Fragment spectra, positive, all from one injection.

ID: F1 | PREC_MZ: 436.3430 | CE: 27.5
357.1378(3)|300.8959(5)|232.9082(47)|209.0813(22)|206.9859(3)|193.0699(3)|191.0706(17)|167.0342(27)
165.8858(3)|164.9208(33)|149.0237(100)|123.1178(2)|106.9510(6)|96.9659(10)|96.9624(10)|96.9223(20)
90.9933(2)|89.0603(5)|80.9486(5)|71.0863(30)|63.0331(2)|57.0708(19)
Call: Tentatively Diisononyl phthalate, CC(C)CCCCCCOC(=O)c1ccccc1C(=O)OCCCCCCC(C)C or a related isomer (C26H42O4, [M+NH4]+). Likely class: Benzene and substituted derivatives. (p = 0.67). RT = 820 s.
Ranked candidates for C26H42O4 [M+NH4]+: Diisononyl phthalate, CC(C)CCCCCCOC(=O)c1ccccc1C(=O)OCCCCCCC(C)C, p=27% | 3-O-pentadecyl 1-O-propyl benzene-1,3-dicarboxylate, CCCCCCCCCCCCCCCOC(=O)c1cccc(C(=O)OCCC)c1, p=3% | Dinonyl phthalate, CCCCCCCCCOC(=O)c1ccccc1C(=O)OCCCCCCCCC, p=3% | Octyl decyl phthalate, CCCCCCCCCCOC(=O)c1ccccc1C(=O)OCCCCCCCC, p=3% | not listed, p=64%
Fragment ions: 57.0708 = C4H9+ | 71.0863 = C5H11+ | 149.0237 = C8H5O3+ | 167.0342 = C8H7O4+ | 191.0706 = C11H11O3+ | 209.0813 = C11H13O4+

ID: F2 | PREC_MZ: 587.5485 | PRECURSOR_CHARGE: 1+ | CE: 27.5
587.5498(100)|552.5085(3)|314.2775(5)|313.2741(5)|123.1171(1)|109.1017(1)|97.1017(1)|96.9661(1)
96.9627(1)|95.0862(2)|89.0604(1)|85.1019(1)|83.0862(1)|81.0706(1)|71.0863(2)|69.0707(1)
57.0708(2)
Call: Composition C36H72N2NaO2+; not identified further. This ion alone may not settle the call. RT = 817 s

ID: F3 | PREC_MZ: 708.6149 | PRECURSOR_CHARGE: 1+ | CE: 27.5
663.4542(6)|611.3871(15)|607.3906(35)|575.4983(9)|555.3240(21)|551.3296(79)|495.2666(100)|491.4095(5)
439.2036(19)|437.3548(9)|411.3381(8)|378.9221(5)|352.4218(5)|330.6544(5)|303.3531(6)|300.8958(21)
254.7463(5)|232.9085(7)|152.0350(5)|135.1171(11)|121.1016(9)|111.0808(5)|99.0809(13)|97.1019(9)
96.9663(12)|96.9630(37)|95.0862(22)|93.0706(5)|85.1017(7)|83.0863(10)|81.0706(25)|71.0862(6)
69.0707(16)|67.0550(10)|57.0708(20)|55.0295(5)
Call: Best ion formula, uncertain: C43H82NO6+. Much of the strong signal is not assigned to this ion. RT = 827 s

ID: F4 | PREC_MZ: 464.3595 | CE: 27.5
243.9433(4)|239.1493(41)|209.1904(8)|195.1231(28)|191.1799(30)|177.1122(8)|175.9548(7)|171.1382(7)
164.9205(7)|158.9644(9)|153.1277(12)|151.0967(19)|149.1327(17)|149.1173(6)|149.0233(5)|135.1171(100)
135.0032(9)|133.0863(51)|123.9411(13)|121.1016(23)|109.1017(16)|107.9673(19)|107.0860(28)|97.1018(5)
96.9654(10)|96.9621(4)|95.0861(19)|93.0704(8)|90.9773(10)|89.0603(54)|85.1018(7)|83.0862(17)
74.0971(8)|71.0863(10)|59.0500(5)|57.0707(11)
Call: Best ion formula, uncertain: C24H50NO7+. This spectrum alone may not be enough to confirm it. (p = 0.81). RT = 821 s.
Ranked candidates for C24H46O7 [M+NH4]+: Tetraethylene glycol di(2-ethylhexanoate), CCCCC(CC)C(=O)OCCOCCOCCOCCOC(=O)C(CC)CCCC, p=48% | 2-[2-[2-(2-octanoyloxyethoxy)ethoxy]ethoxy]ethyl octanoate, CCCCCCCC(=O)OCCOCCOCCOCCOC(=O)CCCCCCC, p=3% | not listed, p=49%
Fragment ions: 57.0707 = C4H9+ | 59.0500 = C3H7O+ | 71.0863 = C5H11+ | 83.0862 = C6H11+ | 85.1018 = C6H13+ | 93.0704 = C7H9+ | 95.0861 = C7H11+ | 97.1018 = C7H13+ | 107.0860 = C8H11+ | 109.1017 = C8H13+ | 149.0233 = C8H5O3+ | 151.0967 = C6H15O4+ | 153.1277 = C10H17O+ | 171.1382 = C10H19O2+ | 191.1799 = C14H23+ | 195.1231 = C8H19O5+ | 209.1904 = C14H25O+ | 239.1493 = C10H23O6+

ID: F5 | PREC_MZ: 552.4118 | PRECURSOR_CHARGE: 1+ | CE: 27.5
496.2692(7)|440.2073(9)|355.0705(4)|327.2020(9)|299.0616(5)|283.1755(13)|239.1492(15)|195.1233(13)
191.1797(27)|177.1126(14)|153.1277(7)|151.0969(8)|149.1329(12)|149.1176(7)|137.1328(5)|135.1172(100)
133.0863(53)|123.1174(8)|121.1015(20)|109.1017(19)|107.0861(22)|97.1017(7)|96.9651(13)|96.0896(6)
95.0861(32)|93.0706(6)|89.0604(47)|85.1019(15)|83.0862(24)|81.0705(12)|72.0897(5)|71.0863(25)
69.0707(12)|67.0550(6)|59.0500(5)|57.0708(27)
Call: Best ion formula, uncertain: C28H58NO9+. (p = 0.64). RT = 818 s.
Fragment ions: 57.0708 = C4H9+ | 59.0500 = C3H7O+ | 67.0550 = C5H7+ | 69.0707 = C5H9+ | 71.0863 = C5H11+ | 81.0705 = C6H9+ | 83.0862 = C6H11+ | 85.1019 = C6H13+ | 89.0604 = C4H9O2+ | 93.0706 = C7H9+ | 95.0861 = C7H11+ | 97.1017 = C7H13+ | 107.0861 = C8H11+ | 109.1017 = C8H13+ | 133.0863 = C6H13O3+ | 151.0969 = C6H15O4+ | 153.1277 = C10H17O+ | 177.1126 = C8H17O4+ | 191.1797 = C14H23+ | 195.1233 = C8H19O5+ | 239.1492 = C10H23O6+ | 283.1755 = C12H27O7+ | 327.2020 = C14H31O8+

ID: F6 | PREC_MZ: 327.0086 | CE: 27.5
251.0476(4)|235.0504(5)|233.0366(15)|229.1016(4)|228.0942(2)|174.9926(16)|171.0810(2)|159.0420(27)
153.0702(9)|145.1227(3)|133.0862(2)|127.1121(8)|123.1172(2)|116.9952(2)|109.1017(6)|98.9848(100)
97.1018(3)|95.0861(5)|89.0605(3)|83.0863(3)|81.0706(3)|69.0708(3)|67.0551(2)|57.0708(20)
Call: Best ion formula, uncertain: C9H19Cl3O4P+. Likely class: Organic phosphoric acids and derivatives. (p = 0.88) The spectrum may be mixed. RT = 830 s.
Ranked candidates for C9H18Cl3O4P [M+H]+: Tris(1-chloro-2-propyl)phosphate, CC(CCl)OP(=O)(OC(C)CCl)OC(C)CCl, p=30% | Tris(2-chloropropyl) phosphate, CC(Cl)COP(=O)(OCC(C)Cl)OCC(C)Cl, p=4% | not listed, p=66%
Fragment ions: 57.0708 = C4H9+ | 95.0861 = C7H11+ | 109.1017 = C8H13+ | 127.1121 = C8H15O+

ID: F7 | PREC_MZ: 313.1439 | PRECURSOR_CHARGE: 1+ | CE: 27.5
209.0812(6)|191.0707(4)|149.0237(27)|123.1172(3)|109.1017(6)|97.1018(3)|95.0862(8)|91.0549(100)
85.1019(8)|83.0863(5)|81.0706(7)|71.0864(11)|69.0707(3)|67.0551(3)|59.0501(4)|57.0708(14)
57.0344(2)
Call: [M+H]+ of C19H20O4; probably Benzyl butyl phthalate, CCCCOC(=O)c1ccccc1C(=O)OCc1ccccc1 or a near isomer. Likely class: Benzene and substituted derivatives. (p = 0.89) The spectrum may be mixed. RT = 828 s.
Ranked candidates for C19H20O4 [M+H]+: Benzyl butyl phthalate, CCCCOC(=O)c1ccccc1C(=O)OCc1ccccc1, p=89% | not listed, p=11%
Fragment ions: 57.0708 = C4H9+ | 71.0864 = C5H11+ | 81.0706 = C6H9+ | 83.0863 = C6H11+ | 85.1019 = C6H13+ | 91.0549 = C7H7+ | 95.0862 = C7H11+ | 109.1017 = C8H13+ | 149.0237 = C8H5O3+ | 209.0812 = C11H13O4+

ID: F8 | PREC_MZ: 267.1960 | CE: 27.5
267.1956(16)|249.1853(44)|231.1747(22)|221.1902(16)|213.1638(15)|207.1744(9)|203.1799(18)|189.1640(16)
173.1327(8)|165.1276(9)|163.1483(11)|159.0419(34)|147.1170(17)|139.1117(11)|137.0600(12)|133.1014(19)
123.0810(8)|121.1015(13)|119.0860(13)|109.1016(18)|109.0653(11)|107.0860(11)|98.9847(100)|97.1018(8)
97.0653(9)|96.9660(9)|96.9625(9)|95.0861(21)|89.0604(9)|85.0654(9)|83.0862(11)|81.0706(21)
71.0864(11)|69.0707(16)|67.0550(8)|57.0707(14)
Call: Composition C16H27O3+; not identified further. (p = 0.96). RT = 821 s.
Fragment ions: 57.0707 = C4H9+ | 67.0550 = C5H7+ | 69.0707 = C5H9+ | 71.0864 = C5H11+ | 81.0706 = C6H9+ | 83.0862 = C6H11+ | 85.0654 = C5H9O+ | 95.0861 = C7H11+ | 97.0653 = C6H9O+ | 97.1018 = C7H13+ | 107.0860 = C8H11+ | 109.0653 = C7H9O+ | 109.1016 = C8H13+ | 119.0860 = C9H11+ | 123.0810 = C8H11O+ | 133.1014 = C10H13+ | 137.0600 = C8H9O2+ | 139.1117 = C9H15O+ | 147.1170 = C11H15+ | 163.1483 = C12H19+ | 165.1276 = C11H17O+ | 173.1327 = C13H17+ (loss of C3H10O3) | 189.1640 = C14H21+ (loss of C2H6O3) | 203.1799 = C15H23+ (loss of CH2O2 + H2O) | 221.1902 = C15H25O+ (loss of CH2O2) | 231.1747 = C16H23O+ (loss of 2 H2O) | 249.1853 = C16H25O2+ (loss of H2O) | 267.1956 = C16H27O3+ (precursor)

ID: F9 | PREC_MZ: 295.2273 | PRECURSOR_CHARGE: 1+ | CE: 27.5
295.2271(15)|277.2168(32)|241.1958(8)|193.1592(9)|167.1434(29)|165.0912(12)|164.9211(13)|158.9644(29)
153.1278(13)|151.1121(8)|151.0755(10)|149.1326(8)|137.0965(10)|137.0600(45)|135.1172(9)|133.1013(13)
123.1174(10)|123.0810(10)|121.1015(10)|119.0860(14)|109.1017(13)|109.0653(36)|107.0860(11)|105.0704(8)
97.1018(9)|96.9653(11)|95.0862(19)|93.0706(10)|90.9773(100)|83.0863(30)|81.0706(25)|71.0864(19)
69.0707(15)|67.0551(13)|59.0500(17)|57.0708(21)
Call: Composition C18H31O3+; not identified further. (p = 0.99). RT = 826 s.
Fragment ions: 57.0708 = C4H9+ | 59.0500 = C3H7O+ | 67.0551 = C5H7+ | 69.0707 = C5H9+ | 71.0864 = C5H11+ | 81.0706 = C6H9+ | 83.0863 = C6H11+ | 93.0706 = C7H9+ | 95.0862 = C7H11+ | 97.1018 = C7H13+ | 105.0704 = C8H9+ | 107.0860 = C8H11+ | 109.0653 = C7H9O+ | 109.1017 = C8H13+ | 119.0860 = C9H11+ | 123.0810 = C8H11O+ | 133.1013 = C10H13+ | 137.0600 = C8H9O2+ | 137.0965 = C9H13O+ | 151.0755 = C9H11O2+ | 151.1121 = C10H15O+ | 153.1278 = C10H17O+ | 165.0912 = C10H13O2+ | 167.1434 = C11H19O+ | 193.1592 = C13H21O+ | 241.1958 = C18H25+ (loss of 3 H2O) | 277.2168 = C18H29O2+ (loss of H2O) | 295.2271 = C18H31O3+ (precursor)

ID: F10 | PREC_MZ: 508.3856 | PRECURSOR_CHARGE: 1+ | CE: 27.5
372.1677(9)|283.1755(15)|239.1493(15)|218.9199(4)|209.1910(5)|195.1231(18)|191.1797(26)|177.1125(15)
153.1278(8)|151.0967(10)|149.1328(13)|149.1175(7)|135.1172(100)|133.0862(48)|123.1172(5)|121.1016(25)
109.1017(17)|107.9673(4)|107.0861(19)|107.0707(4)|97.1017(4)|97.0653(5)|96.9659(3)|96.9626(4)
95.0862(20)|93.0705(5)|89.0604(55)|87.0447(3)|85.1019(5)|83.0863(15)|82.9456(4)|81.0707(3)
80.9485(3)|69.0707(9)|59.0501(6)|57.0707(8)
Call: C26H54NO8+; most likely C26H50O8 as [M+NH4]+. No structure assigned. (p = 0.77). RT = 829 s.
Fragment ions: 57.0707 = C4H9+ | 59.0501 = C3H7O+ | 69.0707 = C5H9+ | 83.0863 = C6H11+ | 85.1019 = C6H13+ | 89.0604 = C4H9O2+ | 93.0705 = C7H9+ | 95.0862 = C7H11+ | 97.0653 = C6H9O+ | 107.0861 = C8H11+ | 109.1017 = C8H13+ | 133.0862 = C6H13O3+ | 151.0967 = C6H15O4+ | 153.1278 = C10H17O+ | 177.1125 = C8H17O4+ | 191.1797 = C14H23+ | 195.1231 = C8H19O5+ | 209.1910 = C14H25O+ | 239.1493 = C10H23O6+ | 283.1755 = C12H27O7+

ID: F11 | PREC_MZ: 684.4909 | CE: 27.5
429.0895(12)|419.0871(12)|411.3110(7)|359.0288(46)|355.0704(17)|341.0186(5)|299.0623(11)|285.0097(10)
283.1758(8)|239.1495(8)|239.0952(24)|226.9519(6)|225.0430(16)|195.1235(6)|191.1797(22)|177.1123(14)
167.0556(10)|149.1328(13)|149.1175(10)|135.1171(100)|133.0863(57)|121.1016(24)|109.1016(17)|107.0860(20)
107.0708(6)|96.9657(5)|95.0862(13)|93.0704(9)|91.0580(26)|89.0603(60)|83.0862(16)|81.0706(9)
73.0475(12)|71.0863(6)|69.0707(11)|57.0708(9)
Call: Best ion formula, uncertain: C34H70NO12+. This spectrum alone may not be enough to confirm it. (p = 0.71). RT = 821 s.
Fragment ions: 57.0708 = C4H9+ | 69.0707 = C5H9+ | 71.0863 = C5H11+ | 81.0706 = C6H9+ | 83.0862 = C6H11+ | 89.0603 = C4H9O2+ | 93.0704 = C7H9+ | 95.0862 = C7H11+ | 107.0708 = C4H11O3+ | 107.0860 = C8H11+ | 109.1016 = C8H13+ | 133.0863 = C6H13O3+ | 167.0556 = C5H11O6+ | 177.1123 = C8H17O4+ | 191.1797 = C14H23+ | 195.1235 = C8H19O5+ | 239.0952 = C15H13NO2+• | 239.1495 = C10H23O6+ | 283.1758 = C12H27O7+ | 299.0623 = C9H15O11+

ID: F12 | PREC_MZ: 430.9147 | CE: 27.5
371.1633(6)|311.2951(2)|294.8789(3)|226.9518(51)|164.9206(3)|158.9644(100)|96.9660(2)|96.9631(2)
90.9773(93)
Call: Probably not a sample metabolite as such: salt cluster ion, C6H6O12Na7+. (p = 0.84). RT = 827 s

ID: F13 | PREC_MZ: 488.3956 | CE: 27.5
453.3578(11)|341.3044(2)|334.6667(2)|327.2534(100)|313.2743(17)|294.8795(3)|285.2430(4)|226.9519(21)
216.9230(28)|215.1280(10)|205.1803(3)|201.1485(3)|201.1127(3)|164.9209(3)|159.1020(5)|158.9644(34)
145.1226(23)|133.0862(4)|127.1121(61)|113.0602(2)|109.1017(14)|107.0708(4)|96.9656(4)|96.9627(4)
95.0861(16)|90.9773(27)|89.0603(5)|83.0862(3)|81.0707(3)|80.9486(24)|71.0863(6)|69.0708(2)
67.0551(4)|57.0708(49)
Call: Best ion formula, uncertain: C27H54NO6+. RT = 824 s.
Fragment ions: 57.0708 = C4H9+ | 67.0551 = C5H7+ | 71.0863 = C5H11+ | 95.0861 = C7H11+ | 109.1017 = C8H13+ | 127.1121 = C8H15O+ | 145.1226 = C8H17O2+ | 159.1020 = C8H15O3+ | 215.1280 = C11H19O4+ | 313.2743 = C19H37O3+ | 327.2534 = C19H35O4+

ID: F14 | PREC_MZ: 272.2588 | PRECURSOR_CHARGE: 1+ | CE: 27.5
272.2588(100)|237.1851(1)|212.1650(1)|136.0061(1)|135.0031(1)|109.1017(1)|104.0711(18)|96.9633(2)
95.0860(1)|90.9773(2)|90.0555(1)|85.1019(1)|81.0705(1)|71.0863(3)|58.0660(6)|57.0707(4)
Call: [M+H]+ of C16H33NO2; probably 2-(Dodecyldimethylammonio)acetate, CCCCCCCCCCCC[N+](C)(C)CC(=O)[O-] or a near isomer. Likely class: Carboxylic acids and derivatives. (p = 0.70). RT = 823 s.
Ranked candidates for C16H33NO2 [M+H]+: 2-(Dodecyldimethylammonio)acetate, CCCCCCCCCCCC[N+](C)(C)CC(=O)[O-], p=70% | not listed, p=30%
Fragment ions: 57.0707 = C4H9+ | 58.0660 = C3H8N+ | 71.0863 = C5H11+ | 81.0705 = C6H9+ | 85.1019 = C6H13+ | 90.0555 = C3H8NO2+ | 95.0860 = C7H11+ | 104.0711 = C4H10NO2+ | 109.1017 = C8H13+ | 272.2588 = C16H34NO2+ (precursor)

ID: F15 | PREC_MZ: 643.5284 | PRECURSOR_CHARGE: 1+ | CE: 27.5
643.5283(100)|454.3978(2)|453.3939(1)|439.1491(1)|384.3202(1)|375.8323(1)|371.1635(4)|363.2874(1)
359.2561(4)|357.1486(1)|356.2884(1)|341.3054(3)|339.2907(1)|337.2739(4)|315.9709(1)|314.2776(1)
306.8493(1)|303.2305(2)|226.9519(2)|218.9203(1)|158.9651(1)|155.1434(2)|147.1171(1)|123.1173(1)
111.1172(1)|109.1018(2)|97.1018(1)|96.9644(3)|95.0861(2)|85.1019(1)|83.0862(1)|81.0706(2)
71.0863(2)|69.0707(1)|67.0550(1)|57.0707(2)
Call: C39H72NaO5+; most likely C39H72O5 as [M+Na]+. No structure assigned. Likely class: Glycerolipids. (p = 0.92). RT = 828 s.
Fragment ions: 57.0707 = C4H9+ | 67.0550 = C5H7+ | 69.0707 = C5H9+ | 71.0863 = C5H11+ | 81.0706 = C6H9+ | 83.0862 = C6H11+ | 85.1019 = C6H13+ | 95.0861 = C7H11+ | 97.1018 = C7H13+ | 109.1018 = C8H13+ | 111.1172 = C8H15+ | 147.1171 = C11H15+ | 155.1434 = C10H19O+ | 303.2305 = C18H32NaO2+ | 337.2739 = C19H38NaO3+ | 339.2907 = C21H39O3+ | 359.2561 = C21H36NaO3+ | 363.2874 = C21H40NaO3+ | 453.3939 = C26H54NaO4+ | 643.5283 = C39H72NaO5+ (precursor)

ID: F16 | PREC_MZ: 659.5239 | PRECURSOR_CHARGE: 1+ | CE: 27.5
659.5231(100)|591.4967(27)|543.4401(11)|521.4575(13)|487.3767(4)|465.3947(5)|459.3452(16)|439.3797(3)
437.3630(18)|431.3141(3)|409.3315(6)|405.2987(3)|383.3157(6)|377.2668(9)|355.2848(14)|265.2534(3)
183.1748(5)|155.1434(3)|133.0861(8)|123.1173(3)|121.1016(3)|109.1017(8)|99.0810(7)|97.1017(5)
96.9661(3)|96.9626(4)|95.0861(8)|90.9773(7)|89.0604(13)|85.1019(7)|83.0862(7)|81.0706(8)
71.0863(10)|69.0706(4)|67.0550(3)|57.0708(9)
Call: Best ion formula, uncertain: C39H72NaO6+. RT = 820 s.
Fragment ions: 57.0708 = C4H9+ | 67.0550 = C5H7+ | 69.0706 = C5H9+ | 71.0863 = C5H11+ | 81.0706 = C6H9+ | 83.0862 = C6H11+ | 85.1019 = C6H13+ | 95.0861 = C7H11+ | 97.1017 = C7H13+ | 99.0810 = C6H11O+ | 109.1017 = C8H13+ | 155.1434 = C10H19O+ | 183.1748 = C12H23O+ | 265.2534 = C18H33O+ | 377.2668 = C21H38NaO4+ | 383.3157 = C21H44NaO4+ | 405.2987 = C23H42NaO4+ | 409.3315 = C23H46NaO4+ | 431.3141 = C25H44NaO4+ | 437.3630 = C25H50NaO4+ | 439.3797 = C27H51O4+ | 459.3452 = C27H48NaO4+ | 487.3767 = C29H52NaO4+ | 543.4401 = C33H60NaO4+ | 591.4967 = C35H68NaO5+ (loss of C4H4O) | 659.5231 = C39H72NaO6+ (precursor)

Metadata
Source: Homo sapiens
MS platform: Thermo Q Exactive Orbitrap
Extract: hexane phase (neutral lipids)
Clinical group: healthy
Material: adipose tissue
Sample: sample source: Abdominal WAT; chromatography: Reversed phase; Thermo Accucore C18 (150 x 2.1mm,2.6um); extraction phase: HEX
Project: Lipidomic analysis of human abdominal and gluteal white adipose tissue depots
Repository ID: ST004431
